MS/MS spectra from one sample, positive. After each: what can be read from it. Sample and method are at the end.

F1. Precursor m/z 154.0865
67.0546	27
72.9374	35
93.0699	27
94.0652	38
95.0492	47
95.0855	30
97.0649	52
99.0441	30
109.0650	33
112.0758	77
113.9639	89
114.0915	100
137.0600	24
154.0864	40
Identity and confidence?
Tentative composition C8H12NO2+. Observed at 1.1 min.
Peak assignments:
154.0864 C8H12NO2+ (precursor)
137.0600 C8H9O2+ loss of NH3
112.0758 C6H10NO+ loss of C2H2O
109.0650 C7H9O+ loss of CH3NO
99.0441 C5H7O2+ loss of C3H5N
97.0649 C6H9O+ loss of C2H3NO
95.0855 C7H11+ loss of CHNO2
95.0492 C6H7O+ loss of C2H5NO
94.0652 C6H8N+ loss of C2H4O2
93.0699 C7H9+ loss of CH3NO2
67.0546 C5H7+ loss of C3H5NO2

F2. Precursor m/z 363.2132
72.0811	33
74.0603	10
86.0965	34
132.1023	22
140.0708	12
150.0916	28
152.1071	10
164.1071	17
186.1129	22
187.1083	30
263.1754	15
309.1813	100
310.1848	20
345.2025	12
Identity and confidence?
Likely formula C16H30N2O7 ([M+H]+, ion C16H31N2O7+). Observed at 1.1 min.
Peak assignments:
345.2025 C16H29N2O6+ loss of H2O
309.1813 C16H25N2O4+ loss of 3 H2O
263.1754 C15H23N2O2+ loss of CH8O5
187.1083 C8H15N2O3+ loss of C8H16O4
186.1129 C9H16NO3+ loss of C7H15NO4
164.1071 C10H14NO+ loss of C6H17NO6
152.1071 C9H14NO+
150.0916 C9H12NO+
140.0708 C7H10NO2+
132.1023 C6H14NO2+
86.0965 C5H12N+
74.0603 C3H8NO+
72.0811 C4H10N+

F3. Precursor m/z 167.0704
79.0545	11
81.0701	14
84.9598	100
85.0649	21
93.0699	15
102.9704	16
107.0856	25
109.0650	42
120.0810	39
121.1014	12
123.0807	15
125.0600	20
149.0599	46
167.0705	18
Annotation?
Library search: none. No confident formula. Neutral losses: H2O to 149.0599, C2H2O to 125.0600, CO2 to 123.0807, C2H2O3 to 93.0699. Small ions: 125.0600 C7H9O2+, 123.0807 C8H11O+, 109.0650 C7H9O+, 107.0856 C8H11+, 93.0699 C7H9+, 85.0649 C5H9O+, 81.0701 C6H9+, 79.0545 C6H7+. Observed at 1.1 min.

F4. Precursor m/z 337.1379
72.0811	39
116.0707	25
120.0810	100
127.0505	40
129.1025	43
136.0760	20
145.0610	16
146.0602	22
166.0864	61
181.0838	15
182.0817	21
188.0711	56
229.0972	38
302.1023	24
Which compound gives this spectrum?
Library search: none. No confident formula. Neutral losses: H2O + NH3 to 302.1023. Small ions: 166.0864 C9H12NO2+, 145.0610 C5H9N2O3+, 136.0760 C8H10NO+, 129.1025 C6H13N2O+, 127.0505 C5H7N2O2+, 120.0810 C8H10N+, 116.0707 C5H10NO2+, 72.0811 C4H10N+. Commonly read as 136.0760 (tyrosine immonium), 120.0810 (phenylalanine immonium), though other structures fit. Observed at 1.1 min.

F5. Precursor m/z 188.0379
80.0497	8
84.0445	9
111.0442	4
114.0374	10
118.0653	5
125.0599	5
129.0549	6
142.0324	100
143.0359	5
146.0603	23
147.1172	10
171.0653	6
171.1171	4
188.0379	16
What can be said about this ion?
Tentatively O=C(O)C1CSC2CCC(=O)N21 (C7H9NO3S, [M+H]+). Observed at 1.1 min.
Peak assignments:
188.0379 C7H10NO3S+ (precursor)
142.0324 C6H8NOS+ loss of CH2O2
129.0549 C6H9O3+ loss of CHNS
125.0599 C7H9O2+ loss of HNOS
114.0374 C5H8NS+ loss of C2H2O3
111.0442 C6H7O2+ loss of CH3NOS
84.0445 C4H6NO+ loss of C3H4O2S
80.0497 C5H6N+ loss of C2H4O3S
Candidates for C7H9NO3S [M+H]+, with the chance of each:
O=C(O)C1CSC2CCC(=O)N21: 56%
none of these: 44%

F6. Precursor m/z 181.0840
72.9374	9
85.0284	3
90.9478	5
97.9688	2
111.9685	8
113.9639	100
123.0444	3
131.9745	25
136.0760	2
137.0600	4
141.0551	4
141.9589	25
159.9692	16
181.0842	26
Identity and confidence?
Tentative composition C8H14NaO3+. This ion alone may not settle the call. Some main peaks are unassigned, so the spectrum may be mixed. Observed at 1.1 min.

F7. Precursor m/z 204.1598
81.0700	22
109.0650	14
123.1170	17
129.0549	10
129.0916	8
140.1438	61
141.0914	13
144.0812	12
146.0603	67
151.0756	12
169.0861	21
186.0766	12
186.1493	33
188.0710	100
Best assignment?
Likely formula C10H21NO3 ([M+H]+, ion C10H22NO3+). Some main peaks are unassigned, so the spectrum may be mixed. Observed at 1.2 min.

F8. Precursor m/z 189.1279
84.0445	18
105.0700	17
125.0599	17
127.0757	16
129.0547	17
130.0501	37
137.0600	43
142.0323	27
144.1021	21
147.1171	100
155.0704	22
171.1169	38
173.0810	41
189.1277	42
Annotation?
Ion formula C13H17O+; adduct and structure open. This scan alone may not settle the call. Some main peaks are unassigned, so the spectrum may be mixed. Observed at 1.2 min.

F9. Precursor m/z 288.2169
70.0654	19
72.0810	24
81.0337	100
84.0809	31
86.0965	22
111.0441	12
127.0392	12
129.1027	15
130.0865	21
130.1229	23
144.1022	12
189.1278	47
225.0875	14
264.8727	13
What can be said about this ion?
Tentative composition C15H30NO4+. Observed at 1.2 min.
Peak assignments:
189.1278 C13H17O+ loss of C2H13NO3
144.1022 C7H14NO2+ loss of C8H16O2
130.1229 C7H16NO+ loss of C8H14O3
130.0865 C6H12NO2+ loss of C9H18O2
127.0392 C6H7O3+ loss of C9H23NO
111.0441 C6H7O2+ loss of C9H23NO2
86.0965 C5H12N+
84.0809 C5H10N+
81.0337 C5H5O+
72.0810 C4H10N+
70.0654 C4H8N+

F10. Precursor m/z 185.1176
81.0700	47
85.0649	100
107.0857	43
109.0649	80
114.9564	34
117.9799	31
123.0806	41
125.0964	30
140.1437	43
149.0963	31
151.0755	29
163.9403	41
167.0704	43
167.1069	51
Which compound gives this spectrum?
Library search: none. No confident formula. Neutral losses: H2O to 167.1069, 2 H2O to 149.0963, C2H4O2 to 125.0964. Small ions: 167.1069 C10H15O2+, 125.0964 C8H13O+, 123.0806 C8H11O+, 109.0649 C7H9O+, 107.0857 C8H11+, 85.0649 C5H9O+, 81.0700 C6H9+. Observed at 1.2 min.

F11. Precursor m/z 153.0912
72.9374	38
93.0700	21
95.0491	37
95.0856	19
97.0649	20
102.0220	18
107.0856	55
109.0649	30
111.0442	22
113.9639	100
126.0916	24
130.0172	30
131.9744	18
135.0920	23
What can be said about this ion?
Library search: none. No confident formula. Neutral losses: C3H6 to 111.0442, CH2O2 to 107.0856, C2H4O2 to 93.0700. Small ions: 111.0442 C6H7O2+, 109.0649 C7H9O+, 107.0856 C8H11+, 97.0649 C6H9O+, 95.0856 C7H11+, 95.0491 C6H7O+, 93.0700 C7H9+. Observed at 1.2 min.

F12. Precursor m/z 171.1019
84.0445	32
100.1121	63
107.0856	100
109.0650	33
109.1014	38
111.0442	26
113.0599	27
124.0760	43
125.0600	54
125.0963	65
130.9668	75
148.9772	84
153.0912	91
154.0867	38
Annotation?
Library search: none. No confident formula. Neutral losses: H2O to 153.0912, CH2O2 to 125.0963, C2H6O to 125.0600, CH2O2 + H2O to 107.0856. Small ions: 153.0912 C9H13O2+, 125.0963 C8H13O+, 125.0600 C7H9O2+, 124.0760 C7H10NO+, 113.0599 C6H9O2+, 111.0442 C6H7O2+, 109.1014 C8H13+, 109.0650 C7H9O+, 107.0856 C8H11+. Observed at 1.2 min.

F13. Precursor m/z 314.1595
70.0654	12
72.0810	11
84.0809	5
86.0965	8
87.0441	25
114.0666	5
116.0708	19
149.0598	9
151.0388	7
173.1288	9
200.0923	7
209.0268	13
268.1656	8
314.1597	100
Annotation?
Tentative composition C15H24NO6+. This ion alone may not settle the call. Observed at 1.2 min.
Peak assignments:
314.1597 C15H24NO6+ (precursor)
200.0923 C9H14NO4+ loss of C6H10O2
151.0388 C8H7O3+ loss of C7H17NO3
149.0598 C9H9O2+ loss of C6H15NO4
116.0708 C5H10NO2+ loss of C10H14O4
87.0441 C4H7O2+
86.0965 C5H12N+
84.0809 C5H10N+
72.0810 C4H10N+
70.0654 C4H8N+

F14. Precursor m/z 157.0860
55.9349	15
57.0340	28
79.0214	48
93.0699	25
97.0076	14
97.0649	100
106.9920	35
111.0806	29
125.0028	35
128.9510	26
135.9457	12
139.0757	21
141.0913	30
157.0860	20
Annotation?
Likely formula C8H12O3 ([M+H]+, ion C8H13O3+). Observed at 1.2 min.

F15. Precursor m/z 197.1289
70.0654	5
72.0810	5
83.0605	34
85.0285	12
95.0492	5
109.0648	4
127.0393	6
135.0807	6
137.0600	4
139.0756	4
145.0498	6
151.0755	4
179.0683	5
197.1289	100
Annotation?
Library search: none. Tentative formulas, best first: C10H17N2O2+ (81% of fragment height). If C10H17N2O2+: assigned ions: 151.0755 C9H11O2+, 139.0756 C8H11O2+, 137.0600 C8H9O2+, 135.0807 C9H11O+, 109.0648 C7H9O+, 95.0492 C6H7O+, 85.0285 C4H5O2+, 83.0605 C4H7N2+, 72.0810 C4H10N+, 70.0654 C4H8N+. Observed at 1.2 min.

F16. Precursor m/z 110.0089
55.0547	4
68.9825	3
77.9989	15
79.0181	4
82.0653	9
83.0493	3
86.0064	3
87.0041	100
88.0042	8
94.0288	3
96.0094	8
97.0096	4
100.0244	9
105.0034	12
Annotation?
Reads as magnesium adduct ion (MgC3H4NO2+). Observed at 1.2 min.

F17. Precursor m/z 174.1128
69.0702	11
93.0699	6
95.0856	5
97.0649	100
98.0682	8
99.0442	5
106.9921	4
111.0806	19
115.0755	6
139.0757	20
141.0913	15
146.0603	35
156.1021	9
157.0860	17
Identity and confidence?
Likely formula C8H12O3 ([M+NH4]+, ion C8H16NO3+). Observed at 1.3 min.
Peak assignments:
157.0860 C8H13O3+ loss of NH3
156.1021 C8H14NO2+ loss of H2O
139.0757 C8H11O2+ loss of H2O + NH3
115.0755 C6H11O2+ loss of C2H5NO
111.0806 C7H11O+ loss of CH5NO2
99.0442 C5H7O2+ loss of C3H9NO
97.0649 C6H9O+ loss of C2H7NO2
95.0856 C7H11+ loss of CH5NO3
93.0699 C7H9+ loss of CH7NO3
69.0702 C5H9+ loss of C3H7NO3

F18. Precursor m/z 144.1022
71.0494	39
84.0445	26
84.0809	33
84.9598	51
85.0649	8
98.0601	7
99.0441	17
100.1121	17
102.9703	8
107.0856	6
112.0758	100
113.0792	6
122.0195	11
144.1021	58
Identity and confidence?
Tentative composition C7H14NO2+. Observed at 1.3 min.
Peak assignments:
144.1021 C7H14NO2+ (precursor)
112.0758 C6H10NO+ loss of CH4O
100.1121 C6H14N+ loss of CO2
99.0441 C5H7O2+ loss of C2H7N
98.0601 C5H8NO+ loss of C2H6O
85.0649 C5H9O+ loss of C2H5NO
84.0809 C5H10N+ loss of C2H4O2
84.0445 C4H6NO+ loss of C3H8O
71.0494 C4H7O+ loss of C3H7NO

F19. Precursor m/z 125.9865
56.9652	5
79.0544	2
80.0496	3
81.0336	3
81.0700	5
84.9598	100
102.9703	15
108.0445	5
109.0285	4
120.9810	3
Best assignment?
Reads as calcium adduct ion (CaC3H4NO2+). Observed at 1.3 min.

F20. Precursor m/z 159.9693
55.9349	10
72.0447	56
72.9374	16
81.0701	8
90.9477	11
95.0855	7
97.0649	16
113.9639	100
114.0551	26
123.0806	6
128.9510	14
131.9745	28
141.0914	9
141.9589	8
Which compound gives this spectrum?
Reads as inorganic or metal-containing ion. Observed at 1.3 min.

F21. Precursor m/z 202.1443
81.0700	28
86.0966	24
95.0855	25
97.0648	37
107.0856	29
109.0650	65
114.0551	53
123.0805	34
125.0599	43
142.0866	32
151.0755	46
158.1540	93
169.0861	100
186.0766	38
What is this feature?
Tentative composition C10H20NO3+. The call may need more than this one scan. Observed at 1.3 min.
Peak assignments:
158.1540 C9H20NO+ loss of CO2
125.0599 C7H9O2+ loss of C3H11NO
123.0805 C8H11O+ loss of C2H9NO2
109.0650 C7H9O+ loss of C3H11NO2
107.0856 C8H11+ loss of C2H9NO3
97.0648 C6H9O+ loss of C4H11NO2
95.0855 C7H11+ loss of C3H9NO3
81.0700 C6H9+ loss of C4H11NO3

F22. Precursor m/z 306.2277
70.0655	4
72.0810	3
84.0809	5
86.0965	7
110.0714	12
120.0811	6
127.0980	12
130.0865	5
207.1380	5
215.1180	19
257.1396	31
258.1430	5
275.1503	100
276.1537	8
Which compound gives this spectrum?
Tentative composition C15H32NO5+. This ion alone may not settle the call. Some main peaks are unassigned, so the spectrum may be mixed. Observed at 1.3 min.

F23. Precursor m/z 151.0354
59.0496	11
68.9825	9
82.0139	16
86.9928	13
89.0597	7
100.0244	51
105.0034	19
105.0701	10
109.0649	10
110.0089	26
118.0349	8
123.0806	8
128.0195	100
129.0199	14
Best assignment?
Reads as magnesium adduct ion (MgC5H7N2O2+). Observed at 1.3 min.

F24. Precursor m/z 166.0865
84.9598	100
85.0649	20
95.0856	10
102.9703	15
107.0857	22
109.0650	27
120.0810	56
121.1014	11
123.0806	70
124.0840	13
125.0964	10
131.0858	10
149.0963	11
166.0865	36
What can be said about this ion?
Likely formula C9H11NO2 ([M+H]+, ion C9H12NO2+). Observed at 1.3 min.
Peak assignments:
166.0865 C9H12NO2+ (precursor)
123.0806 C8H11O+ loss of HNCO
120.0810 C8H10N+ loss of CH2O2
109.0650 C7H9O+ loss of C2H3NO
107.0857 C8H11+ loss of CHNO2
95.0856 C7H11+ loss of C2HNO2
85.0649 C5H9O+ loss of C4H3NO
Candidates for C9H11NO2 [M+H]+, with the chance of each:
Phenylalanine, NC(Cc1ccccc1)C(=O)O: 23%
none of these: 77%

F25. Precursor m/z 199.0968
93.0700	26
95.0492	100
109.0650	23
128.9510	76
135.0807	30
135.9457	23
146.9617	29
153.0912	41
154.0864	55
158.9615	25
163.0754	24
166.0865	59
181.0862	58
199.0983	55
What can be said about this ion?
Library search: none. No confident formula. Neutral losses: H2O to 181.0862, 2 H2O to 163.0754, CH2O2 to 153.0912, CH2O2 + H2O to 135.0807. Small ions: 154.0864 C8H12NO2+, 153.0912 C9H13O2+, 135.0807 C9H11O+, 109.0650 C7H9O+, 95.0492 C6H7O+, 93.0700 C7H9+. Observed at 1.4 min.

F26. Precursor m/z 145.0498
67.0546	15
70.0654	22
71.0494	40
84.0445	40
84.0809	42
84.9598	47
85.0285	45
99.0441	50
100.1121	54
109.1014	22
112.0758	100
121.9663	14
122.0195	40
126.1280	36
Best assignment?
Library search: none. No confident formula. Neutral losses: CH2O2 to 99.0441, C2H4O2 to 85.0285, C2H2O3 to 71.0494. Small ions: 99.0441 C5H7O2+, 85.0285 C4H5O2+, 84.0445 C4H6NO+, 71.0494 C4H7O+, 67.0546 C5H7+. Commonly read as 84.0445 (glutamate or glutamine fragment), though other structures fit. Observed at 1.4 min.

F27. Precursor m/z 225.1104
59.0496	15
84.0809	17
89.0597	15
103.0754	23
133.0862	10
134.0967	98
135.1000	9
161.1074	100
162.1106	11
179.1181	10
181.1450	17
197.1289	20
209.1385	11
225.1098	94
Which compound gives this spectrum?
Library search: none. No confident formula. Small ions: 161.1074 C10H13N2+, 134.0967 C9H12N+, 133.0862 C6H13O3+, 103.0754 C5H11O2+, 89.0597 C4H9O2+, 84.0809 C5H10N+, 59.0496 C3H7O+. Commonly read as 89.0597 (polyethylene glycol unit), 84.0809 (lysine or pipecolate immonium), though other structures fit. Observed at 1.4 min.

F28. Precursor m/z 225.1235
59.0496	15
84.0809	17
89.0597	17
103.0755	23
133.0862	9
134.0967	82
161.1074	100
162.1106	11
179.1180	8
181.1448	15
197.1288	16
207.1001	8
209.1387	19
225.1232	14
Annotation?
Likely formula C11H16N2O3 ([M+H]+, ion C11H17N2O3+). Observed at 1.4 min.
Peak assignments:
225.1232 C11H17N2O3+ (precursor)
197.1288 C10H17N2O2+ loss of CO
179.1180 C10H15N2O+ loss of CH2O2
161.1074 C10H13N2+ loss of CH2O2 + H2O
134.0967 C9H12N+ loss of C2H5NO3
103.0755 C5H11O2+ loss of C6H6N2O
84.0809 C5H10N+ loss of C6H7NO3
59.0496 C3H7O+ loss of C8H10N2O2

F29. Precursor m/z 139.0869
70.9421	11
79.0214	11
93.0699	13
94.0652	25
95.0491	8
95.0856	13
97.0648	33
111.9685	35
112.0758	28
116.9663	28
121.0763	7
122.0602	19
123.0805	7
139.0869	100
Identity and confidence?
Tentative composition C7H11N2O+. Observed at 1.4 min.

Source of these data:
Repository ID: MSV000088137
